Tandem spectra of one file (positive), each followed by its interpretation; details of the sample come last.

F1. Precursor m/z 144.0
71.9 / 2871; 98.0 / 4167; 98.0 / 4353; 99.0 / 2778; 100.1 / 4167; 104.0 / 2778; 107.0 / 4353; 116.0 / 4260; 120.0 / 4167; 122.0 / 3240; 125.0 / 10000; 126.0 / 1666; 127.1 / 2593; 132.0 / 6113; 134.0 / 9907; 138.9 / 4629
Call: Likely inorganic or metal-containing ion. (p = 0.65). Retention time: 48.8 min.

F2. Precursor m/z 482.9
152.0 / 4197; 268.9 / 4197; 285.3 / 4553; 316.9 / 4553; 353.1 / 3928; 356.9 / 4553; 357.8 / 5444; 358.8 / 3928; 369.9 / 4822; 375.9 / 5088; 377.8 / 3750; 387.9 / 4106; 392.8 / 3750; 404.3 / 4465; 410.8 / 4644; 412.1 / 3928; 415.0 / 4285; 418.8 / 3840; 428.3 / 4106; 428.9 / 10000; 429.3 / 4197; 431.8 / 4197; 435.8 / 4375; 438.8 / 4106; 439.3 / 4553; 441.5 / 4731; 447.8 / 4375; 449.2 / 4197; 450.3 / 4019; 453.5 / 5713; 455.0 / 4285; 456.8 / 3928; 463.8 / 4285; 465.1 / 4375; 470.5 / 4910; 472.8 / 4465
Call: Likely inorganic or metal-containing ion. (p = 0.65). Retention time: 48.8 min.

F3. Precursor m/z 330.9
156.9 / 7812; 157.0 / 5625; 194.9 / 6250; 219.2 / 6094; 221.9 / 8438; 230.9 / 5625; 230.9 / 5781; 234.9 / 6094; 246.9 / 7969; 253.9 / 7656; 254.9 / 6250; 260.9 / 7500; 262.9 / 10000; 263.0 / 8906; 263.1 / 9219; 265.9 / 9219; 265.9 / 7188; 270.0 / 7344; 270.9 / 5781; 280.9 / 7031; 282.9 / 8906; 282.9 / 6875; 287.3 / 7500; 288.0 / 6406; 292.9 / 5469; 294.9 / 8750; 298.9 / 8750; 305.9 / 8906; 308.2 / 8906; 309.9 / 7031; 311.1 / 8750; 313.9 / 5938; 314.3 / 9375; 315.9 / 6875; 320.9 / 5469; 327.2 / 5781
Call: Likely inorganic or metal-containing ion. (p = 0.65). Retention time: 48.8 min.

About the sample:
Acquired on: maXis
Sample: run type: medium control; dose: 2 mg per 100 uL; material: plant feed
Project: Autism MIA mouse model 20140808
